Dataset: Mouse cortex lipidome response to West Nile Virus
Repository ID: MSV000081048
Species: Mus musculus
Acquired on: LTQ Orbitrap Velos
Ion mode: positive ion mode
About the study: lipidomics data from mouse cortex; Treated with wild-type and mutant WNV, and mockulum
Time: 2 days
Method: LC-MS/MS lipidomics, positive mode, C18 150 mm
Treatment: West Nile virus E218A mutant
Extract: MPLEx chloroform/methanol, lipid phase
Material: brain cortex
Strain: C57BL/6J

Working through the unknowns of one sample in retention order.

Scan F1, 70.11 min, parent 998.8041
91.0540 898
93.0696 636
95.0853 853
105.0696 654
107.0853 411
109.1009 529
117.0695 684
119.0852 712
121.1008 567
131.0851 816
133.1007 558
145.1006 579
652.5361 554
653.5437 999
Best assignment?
Ion formula probably C65H106NO6+. The selected precursor is its M+2 isotope peak.

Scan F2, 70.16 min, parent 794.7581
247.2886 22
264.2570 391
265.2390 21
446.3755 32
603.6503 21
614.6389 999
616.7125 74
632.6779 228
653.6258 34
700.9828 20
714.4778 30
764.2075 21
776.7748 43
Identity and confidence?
Ion formula probably C50H100NO5+. This scan alone may not settle the call.

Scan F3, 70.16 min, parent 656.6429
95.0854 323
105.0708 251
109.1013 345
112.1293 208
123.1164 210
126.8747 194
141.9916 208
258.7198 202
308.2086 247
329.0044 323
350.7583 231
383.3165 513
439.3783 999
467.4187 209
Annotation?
Ion formula probably C41H84NO4+. The selected precursor is its M+2 isotope peak.

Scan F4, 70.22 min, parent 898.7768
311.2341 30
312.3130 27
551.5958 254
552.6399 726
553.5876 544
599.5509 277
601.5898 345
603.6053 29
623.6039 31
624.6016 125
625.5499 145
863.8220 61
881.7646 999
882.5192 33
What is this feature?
Ion formula probably C57H104NO6+. This scan alone may not settle the call.

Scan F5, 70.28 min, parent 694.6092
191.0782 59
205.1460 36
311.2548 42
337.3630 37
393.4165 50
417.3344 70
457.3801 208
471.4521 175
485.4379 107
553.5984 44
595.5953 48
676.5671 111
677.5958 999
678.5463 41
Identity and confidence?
Ion formula C46H80NO3+; adduct and structure open. This scan alone may not settle the call. Some main peaks are unassigned, so the spectrum may be mixed.

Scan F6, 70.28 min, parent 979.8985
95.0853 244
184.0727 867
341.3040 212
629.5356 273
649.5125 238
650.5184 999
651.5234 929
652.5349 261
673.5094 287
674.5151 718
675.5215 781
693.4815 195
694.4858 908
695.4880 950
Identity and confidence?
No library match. No formula scored well. Small ions: 95.0853 C7H11+.

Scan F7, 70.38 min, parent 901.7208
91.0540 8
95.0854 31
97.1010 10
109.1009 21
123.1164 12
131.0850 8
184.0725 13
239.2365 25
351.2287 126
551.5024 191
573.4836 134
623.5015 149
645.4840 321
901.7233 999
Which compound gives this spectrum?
Ion formula probably C57H98NaO6+.
Annotated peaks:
  95.0854 C7H11+
  109.1009 C8H13+
  239.2365 C16H31O+
  351.2287 C22H32NaO2+
  645.4840 C41H66NaO4+
  901.7233 precursor

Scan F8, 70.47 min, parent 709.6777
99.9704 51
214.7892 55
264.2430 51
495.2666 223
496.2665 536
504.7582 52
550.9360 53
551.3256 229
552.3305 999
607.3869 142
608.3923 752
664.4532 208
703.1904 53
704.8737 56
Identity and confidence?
Ion formula probably C44H89N2O4+. This ion alone may not settle the call. Some main peaks are unassigned, so the spectrum may be mixed.

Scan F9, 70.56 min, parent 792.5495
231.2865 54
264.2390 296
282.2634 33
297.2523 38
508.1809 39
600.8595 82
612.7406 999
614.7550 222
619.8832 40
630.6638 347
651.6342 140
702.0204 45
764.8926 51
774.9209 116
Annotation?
Ion formula probably C45H79NO8P+. Some main peaks are unassigned, so the spectrum may be mixed.

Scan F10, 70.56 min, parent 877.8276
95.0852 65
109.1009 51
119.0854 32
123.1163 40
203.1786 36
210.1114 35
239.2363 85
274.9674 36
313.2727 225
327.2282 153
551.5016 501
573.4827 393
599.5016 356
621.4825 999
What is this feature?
Ion formula probably C55H109N2O5+. This ion alone may not settle the call.

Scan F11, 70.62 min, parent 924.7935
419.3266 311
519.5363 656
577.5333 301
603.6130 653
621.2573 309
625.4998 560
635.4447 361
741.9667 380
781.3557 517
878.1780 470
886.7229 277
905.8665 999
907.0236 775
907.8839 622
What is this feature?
Ion formula probably C59H106NO6+. This scan alone may not settle the call.

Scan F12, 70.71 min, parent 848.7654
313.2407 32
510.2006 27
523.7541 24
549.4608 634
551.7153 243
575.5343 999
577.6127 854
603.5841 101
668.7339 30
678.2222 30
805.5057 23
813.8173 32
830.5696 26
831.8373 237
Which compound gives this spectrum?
Ion formula probably C53H102NO6+.

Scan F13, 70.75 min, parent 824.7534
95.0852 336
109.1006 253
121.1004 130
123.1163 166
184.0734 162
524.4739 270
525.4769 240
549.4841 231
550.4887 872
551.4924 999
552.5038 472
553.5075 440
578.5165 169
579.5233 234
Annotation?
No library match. No formula scored well. Small ions: 123.1163 C9H15+, 121.1004 C9H13+, 109.1006 C8H13+, 95.0852 C7H11+.

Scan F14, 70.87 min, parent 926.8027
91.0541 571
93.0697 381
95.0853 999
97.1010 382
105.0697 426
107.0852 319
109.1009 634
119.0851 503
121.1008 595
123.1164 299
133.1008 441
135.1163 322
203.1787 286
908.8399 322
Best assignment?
Ion formula probably C59H106NO6+.

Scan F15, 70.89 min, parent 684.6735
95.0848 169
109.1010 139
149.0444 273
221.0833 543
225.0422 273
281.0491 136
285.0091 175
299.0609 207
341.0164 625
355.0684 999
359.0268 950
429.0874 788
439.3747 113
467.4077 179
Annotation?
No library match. No formula scored well. Small ions: 109.1010 C8H13+, 95.0848 C7H11+.

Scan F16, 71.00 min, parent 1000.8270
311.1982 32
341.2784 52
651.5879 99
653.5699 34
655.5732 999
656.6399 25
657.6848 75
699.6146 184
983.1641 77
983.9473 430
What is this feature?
Ion formula probably C65H110NO6+. Class: Glycerolipids.
Annotated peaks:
  699.6146 C45H81NO4+•

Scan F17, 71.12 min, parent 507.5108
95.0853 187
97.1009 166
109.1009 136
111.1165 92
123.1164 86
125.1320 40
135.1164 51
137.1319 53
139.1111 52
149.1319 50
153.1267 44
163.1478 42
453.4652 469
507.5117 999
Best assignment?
Ion formula probably C34H67O2+.
Annotated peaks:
  95.0853 C7H11+
  97.1009 C7H13+
  109.1009 C8H13+
  111.1165 C8H15+
  123.1164 C9H15+
  125.1320 C9H17+
  135.1164 C10H15+
  137.1319 C10H17+
  139.1111 C9H15O+
  149.1319 C11H17+
  153.1267 C10H17O+
  163.1478 C12H19+
  453.4652 C30H61O2+ loss of C4H6
  507.5117 precursor

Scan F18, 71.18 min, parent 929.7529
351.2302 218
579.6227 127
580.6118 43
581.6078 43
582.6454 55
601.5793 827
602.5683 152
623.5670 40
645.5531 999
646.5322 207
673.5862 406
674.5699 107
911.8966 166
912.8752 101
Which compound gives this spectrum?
Ion formula C59H102NaO6+; adduct and structure open. This scan alone may not settle the call.

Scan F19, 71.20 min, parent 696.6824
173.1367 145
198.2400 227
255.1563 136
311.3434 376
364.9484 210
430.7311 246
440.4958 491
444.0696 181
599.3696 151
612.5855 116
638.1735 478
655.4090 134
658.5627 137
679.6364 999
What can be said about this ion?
Ion formula probably C44H90NO4+. This scan alone may not settle the call.

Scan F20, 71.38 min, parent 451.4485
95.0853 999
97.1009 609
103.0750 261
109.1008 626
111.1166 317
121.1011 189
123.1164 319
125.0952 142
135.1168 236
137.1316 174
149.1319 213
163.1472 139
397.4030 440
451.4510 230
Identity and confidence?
Ion formula probably C30H59O2+. This scan alone may not settle the call.
Annotated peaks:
  95.0853 C7H11+
  97.1009 C7H13+
  103.0750 C5H11O2+
  109.1008 C8H13+
  111.1166 C8H15+
  121.1011 C9H13+
  123.1164 C9H15+
  125.0952 C8H13O+
  135.1168 C10H15+
  137.1316 C10H17+
  149.1319 C11H17+
  163.1472 C12H19+
  397.4030 C26H53O2+ loss of C4H6
  451.4510 precursor

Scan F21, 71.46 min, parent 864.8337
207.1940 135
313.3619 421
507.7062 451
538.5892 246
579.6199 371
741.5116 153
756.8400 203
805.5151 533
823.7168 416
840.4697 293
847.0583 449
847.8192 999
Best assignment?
Ion formula probably C55H110NO5+.

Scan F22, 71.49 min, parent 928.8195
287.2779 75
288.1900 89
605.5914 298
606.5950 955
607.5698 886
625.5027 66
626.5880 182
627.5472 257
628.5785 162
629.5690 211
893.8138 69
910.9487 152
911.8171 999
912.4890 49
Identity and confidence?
Ion formula probably C59H108NO6+. The selected precursor is its M+2 isotope peak.

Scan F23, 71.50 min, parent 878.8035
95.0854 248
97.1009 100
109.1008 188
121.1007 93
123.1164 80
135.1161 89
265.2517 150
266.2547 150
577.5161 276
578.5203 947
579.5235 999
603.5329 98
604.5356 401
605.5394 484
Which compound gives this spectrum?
Ion formula probably C55H106NO6+. The selected precursor is its M+2 isotope peak.

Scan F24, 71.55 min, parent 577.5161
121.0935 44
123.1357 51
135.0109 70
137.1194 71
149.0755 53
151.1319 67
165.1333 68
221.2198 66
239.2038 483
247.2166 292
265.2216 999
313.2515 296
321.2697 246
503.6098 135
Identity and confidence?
Ion formula C37H69O4+; adduct and structure open. This scan alone may not settle the call.

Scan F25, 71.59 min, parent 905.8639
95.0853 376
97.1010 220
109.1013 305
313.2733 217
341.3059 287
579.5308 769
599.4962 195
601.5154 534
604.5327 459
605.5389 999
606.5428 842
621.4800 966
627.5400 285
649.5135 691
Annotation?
Ion formula probably C57H113N2O5+. This ion alone may not settle the call.

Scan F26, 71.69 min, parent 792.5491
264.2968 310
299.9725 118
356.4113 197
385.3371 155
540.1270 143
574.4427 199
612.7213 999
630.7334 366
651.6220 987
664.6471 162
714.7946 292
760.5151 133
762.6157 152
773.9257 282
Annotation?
Ion formula C45H79NO8P+; adduct and structure open. This scan alone may not settle the call.

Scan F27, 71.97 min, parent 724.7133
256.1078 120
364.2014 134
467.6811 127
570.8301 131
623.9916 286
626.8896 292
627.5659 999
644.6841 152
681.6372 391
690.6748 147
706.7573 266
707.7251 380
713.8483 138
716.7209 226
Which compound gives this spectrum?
Ion formula probably C46H94NO4+. This scan alone may not settle the call.

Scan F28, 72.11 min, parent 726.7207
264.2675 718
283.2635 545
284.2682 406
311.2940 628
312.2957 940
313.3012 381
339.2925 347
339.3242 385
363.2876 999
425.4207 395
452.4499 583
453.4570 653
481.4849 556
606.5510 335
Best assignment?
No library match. No formula scored well.

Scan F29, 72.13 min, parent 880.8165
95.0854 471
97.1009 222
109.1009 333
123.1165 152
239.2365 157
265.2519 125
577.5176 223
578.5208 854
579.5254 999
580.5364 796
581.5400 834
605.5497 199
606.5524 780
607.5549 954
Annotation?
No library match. No formula scored well. Small ions: 123.1165 C9H15+, 109.1009 C8H13+, 97.1009 C7H13+, 95.0854 C7H11+.
